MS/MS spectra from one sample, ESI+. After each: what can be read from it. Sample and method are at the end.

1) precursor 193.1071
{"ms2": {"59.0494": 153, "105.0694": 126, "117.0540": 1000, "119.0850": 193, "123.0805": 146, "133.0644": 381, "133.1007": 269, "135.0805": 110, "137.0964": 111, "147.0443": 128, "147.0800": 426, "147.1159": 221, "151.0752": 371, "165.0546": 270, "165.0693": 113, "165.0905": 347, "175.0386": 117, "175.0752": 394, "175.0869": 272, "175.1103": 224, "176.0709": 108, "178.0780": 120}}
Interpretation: Small ions: 147.1159 C11H15+, 117.0540 C5H9O3+. Retention 185 s.

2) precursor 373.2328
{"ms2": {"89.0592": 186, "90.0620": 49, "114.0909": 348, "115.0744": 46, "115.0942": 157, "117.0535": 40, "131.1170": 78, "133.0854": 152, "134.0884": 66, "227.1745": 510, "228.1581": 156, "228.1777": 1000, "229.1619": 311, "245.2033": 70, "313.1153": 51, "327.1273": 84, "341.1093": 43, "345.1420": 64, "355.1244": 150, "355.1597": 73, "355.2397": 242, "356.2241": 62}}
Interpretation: Tentative composition C18H33N2O6+. This scan alone may not settle the call. Retention 195 s.

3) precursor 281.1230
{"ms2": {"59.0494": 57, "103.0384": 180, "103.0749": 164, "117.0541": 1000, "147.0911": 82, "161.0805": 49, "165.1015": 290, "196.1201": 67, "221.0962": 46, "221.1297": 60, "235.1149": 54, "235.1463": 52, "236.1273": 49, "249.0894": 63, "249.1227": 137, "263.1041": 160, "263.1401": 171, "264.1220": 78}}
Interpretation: C11H21O8+; most likely C11H20O8 as [M+H]+. No structure assigned. This scan alone may not settle the call. Retention 185 s.
Structure candidates for C11H20O8 [M+H]+, most likely first: COC(=O)COCCOCCOCCOCC(=O)O 46%; none of these 54%
Peak assignments: 59.0494 C3H7O+; 103.0384 C4H7O3+; 103.0749 C5H11O2+; 117.0541 C5H9O3+; 161.0805 C7H13O4+

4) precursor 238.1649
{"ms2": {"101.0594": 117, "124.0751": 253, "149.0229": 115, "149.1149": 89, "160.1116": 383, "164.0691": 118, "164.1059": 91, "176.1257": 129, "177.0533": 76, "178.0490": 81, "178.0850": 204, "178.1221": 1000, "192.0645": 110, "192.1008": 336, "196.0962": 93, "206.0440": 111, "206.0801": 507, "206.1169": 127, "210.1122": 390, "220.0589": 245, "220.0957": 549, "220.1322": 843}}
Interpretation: Small ions: 164.1059 C10H14NO+. Retention 186 s.

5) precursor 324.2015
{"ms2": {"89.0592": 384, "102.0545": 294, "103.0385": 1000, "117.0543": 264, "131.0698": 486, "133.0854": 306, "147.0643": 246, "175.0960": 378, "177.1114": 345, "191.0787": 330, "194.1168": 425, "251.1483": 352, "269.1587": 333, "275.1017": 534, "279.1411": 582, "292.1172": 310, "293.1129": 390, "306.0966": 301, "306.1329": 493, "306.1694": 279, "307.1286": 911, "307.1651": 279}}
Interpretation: Tentative composition C14H30NO7+. Another ion of the same compound would help confirm this. Retention 195 s.

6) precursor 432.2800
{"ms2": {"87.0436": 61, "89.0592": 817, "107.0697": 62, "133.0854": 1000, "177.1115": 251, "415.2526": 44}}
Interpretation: [M+NH4]+ of C18H38O10, probably Nonaethylene glycol, OCCOCCOCCOCCOCCOCCOCCOCCOCCO. Likely class: Organooxygen compounds. Retention 187 s.
Structure candidates for C18H38O10 [M+NH4]+, most likely first: Nonaethylene glycol, OCCOCCOCCOCCOCCOCCOCCOCCOCCO 88%; none of these 12%
Peak assignments: 87.0436 C4H7O2+; 89.0592 C4H9O2+; 107.0697 C4H11O3+; 133.0854 C6H13O3+; 177.1115 C8H17O4+; 415.2526 C18H39O10+ (NH3 lost)

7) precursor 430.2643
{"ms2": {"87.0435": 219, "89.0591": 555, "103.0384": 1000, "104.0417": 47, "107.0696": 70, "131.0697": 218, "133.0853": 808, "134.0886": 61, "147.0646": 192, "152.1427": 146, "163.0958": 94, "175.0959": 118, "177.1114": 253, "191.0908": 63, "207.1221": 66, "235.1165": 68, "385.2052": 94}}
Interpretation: [M+NH4]+ of C18H36O10; best candidate, uncertain: CCOC(=O)COCCOCCOCCOCCOCCOCCOCCO. Likely class: Carboxylic acids and derivatives. Retention 197 s.
Structure candidates for C18H36O10 [M+NH4]+, most likely first: CCOC(=O)COCCOCCOCCOCCOCCOCCOCCO 68%; COC(=O)CCOCCOCCOCCOCCOCCOCCOCCO 5%; none of these 27%
Peak assignments: 87.0435 C4H7O2+; 89.0591 C4H9O2+; 103.0384 C4H7O3+; 107.0696 C4H11O3+; 131.0697 C6H11O3+; 133.0853 C6H13O3+; 147.0646 C6H11O4+; 152.1427 C10H18N+; 163.0958 C7H15O4+; 175.0959 C8H15O4+; 177.1114 C8H17O4+; 191.0908 C8H15O5+; 207.1221 C9H19O5+; 235.1165 C10H19O6+; 385.2052 C16H33O10+ (C2H7N lost)

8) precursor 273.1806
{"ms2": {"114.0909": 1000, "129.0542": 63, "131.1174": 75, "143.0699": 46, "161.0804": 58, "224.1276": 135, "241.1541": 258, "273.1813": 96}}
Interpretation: C13H25N2O4+; most likely C13H24N2O4 as [M+H]+. No structure assigned. Retention 206 s.
Structure candidates for C13H24N2O4 [M+H]+, most likely first: NC(=O)CCCCCNC(=O)CCCCCC(=O)O (in silico) 7%; COC(=O)CCCCC(=O)NCCCCCC(N)=O (in silico) 5%; none of these 88%
Peak assignments: 114.0909 C6H12NO+; 129.0542 C6H9O3+; 131.1174 C6H15N2O+; 143.0699 C7H11O3+; 161.0804 C7H13O4+; 224.1276 C12H18NO3+ (CH7NO lost); 241.1541 C12H21N2O3+ (CH4O lost); 273.1813 C13H25N2O4+ (precursor)

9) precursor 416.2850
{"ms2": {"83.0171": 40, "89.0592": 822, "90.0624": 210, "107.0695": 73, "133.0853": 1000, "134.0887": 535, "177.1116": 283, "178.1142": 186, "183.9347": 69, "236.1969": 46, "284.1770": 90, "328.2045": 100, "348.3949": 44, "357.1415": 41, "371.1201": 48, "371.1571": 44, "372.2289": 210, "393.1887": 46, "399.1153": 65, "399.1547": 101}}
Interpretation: C18H42NO9+; most likely C18H38O9 as [M+NH4]+. No structure assigned. Retention 194 s.
Structure candidates for C18H38O9 [M+NH4]+, most likely first: 3,6,9,12,15,18,21,24-octaoxahexacosan-1-ol, CCOCCOCCOCCOCCOCCOCCOCCOCCO 48%; OCCOCCOCCOCCCCOCCOCCOCCOCCO 6%; none of these 46%
Peak assignments: 89.0592 C4H9O2+; 107.0695 C4H11O3+; 133.0853 C6H13O3+; 177.1116 C8H17O4+

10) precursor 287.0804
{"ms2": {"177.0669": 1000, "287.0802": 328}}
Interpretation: [M+H]+ of C9H20O6P2, probably CCC1(COP(C)(=O)OC)COP(C)(=O)OC1. Retention 190 s.
Structure candidates for C9H20O6P2 [M+H]+, most likely first: CCC1(COP(C)(=O)OC)COP(C)(=O)OC1 77%; none of these 23%
Peak assignments: 177.0669 C7H14O3P+; 287.0802 C9H21O6P2+ (precursor)

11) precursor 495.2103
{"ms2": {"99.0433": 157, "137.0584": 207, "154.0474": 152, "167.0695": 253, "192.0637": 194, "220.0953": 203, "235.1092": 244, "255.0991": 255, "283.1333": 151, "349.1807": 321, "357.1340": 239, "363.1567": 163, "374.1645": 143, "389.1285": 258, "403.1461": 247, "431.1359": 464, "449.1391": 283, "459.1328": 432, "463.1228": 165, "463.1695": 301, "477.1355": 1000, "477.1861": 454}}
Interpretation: Small ions: 99.0433 C5H7O2+. Retention 187 s.

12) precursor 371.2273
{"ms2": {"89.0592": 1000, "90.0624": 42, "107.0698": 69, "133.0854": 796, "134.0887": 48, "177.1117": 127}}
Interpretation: [M+H]+ of C16H34O9; best candidate, uncertain: Octaethylene glycol, OCCOCCOCCOCCOCCOCCOCCOCCO. Likely class: Organooxygen compounds. Retention 193 s.
Structure candidates for C16H34O9 [M+H]+, most likely first: Octaethylene glycol, OCCOCCOCCOCCOCCOCCOCCOCCO 57%; none of these 43%
Peak assignments: 89.0592 C4H9O2+; 107.0698 C4H11O3+; 133.0854 C6H13O3+; 177.1117 C8H17O4+

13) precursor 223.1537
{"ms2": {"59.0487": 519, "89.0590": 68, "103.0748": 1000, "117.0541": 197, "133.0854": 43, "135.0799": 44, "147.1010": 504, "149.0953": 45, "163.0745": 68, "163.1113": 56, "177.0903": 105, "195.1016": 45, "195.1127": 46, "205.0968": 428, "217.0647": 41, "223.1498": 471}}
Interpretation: Tentatively Tetraglyme, COCCOCCOCCOCCOC or a related isomer (C10H22O5, [M+H]+). Likely class: Organooxygen compounds. Retention 190 s.
Structure candidates for C10H22O5 [M+H]+, most likely first: Tetraglyme, COCCOCCOCCOCCOC 25%; none of these 75%
Peak assignments: 59.0487 C3H7O+; 89.0590 C4H9O2+; 103.0748 C5H11O2+; 117.0541 C5H9O3+; 133.0854 C6H13O3+ (C4H10O2 lost); 135.0799 C9H11O+ (CH12O4 lost); 147.1010 C7H15O3+ (C3H8O2 lost)

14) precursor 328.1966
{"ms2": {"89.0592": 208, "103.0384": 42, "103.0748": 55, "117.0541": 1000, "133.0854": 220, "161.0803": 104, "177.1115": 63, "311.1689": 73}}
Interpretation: [M+NH4]+ of C13H26O8, probably COC(=O)COCCOCCOCCOCCOCCO. Likely class: Carboxylic acids and derivatives. Retention 204 s.
Structure candidates for C13H26O8 [M+NH4]+, most likely first: COC(=O)COCCOCCOCCOCCOCCO 73%; none of these 27%
Peak assignments: 89.0592 C4H9O2+; 103.0384 C4H7O3+; 103.0748 C5H11O2+; 117.0541 C5H9O3+; 133.0854 C6H13O3+; 161.0803 C7H13O4+; 177.1115 C8H17O4+; 311.1689 C13H27O8+ (NH3 lost)

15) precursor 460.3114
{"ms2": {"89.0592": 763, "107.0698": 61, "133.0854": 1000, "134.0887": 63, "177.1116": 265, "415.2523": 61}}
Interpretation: [M+NH4]+ of C20H42O10; best candidate, uncertain: PEG-10EO, CCOCCOCCOCCOCCOCCOCCOCCOCCOCCO. Likely class: Organooxygen compounds. Retention 208 s.
Structure candidates for C20H42O10 [M+NH4]+, most likely first: PEG-10EO, CCOCCOCCOCCOCCOCCOCCOCCOCCOCCO 55%; none of these 45%
Peak assignments: 89.0592 C4H9O2+; 107.0698 C4H11O3+; 133.0854 C6H13O3+; 177.1116 C8H17O4+; 415.2523 C18H39O10+ (C2H7N lost)

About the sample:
Source given for the study: environmental samples
Acquired on: LTQ Orbitrap Elite
Sample: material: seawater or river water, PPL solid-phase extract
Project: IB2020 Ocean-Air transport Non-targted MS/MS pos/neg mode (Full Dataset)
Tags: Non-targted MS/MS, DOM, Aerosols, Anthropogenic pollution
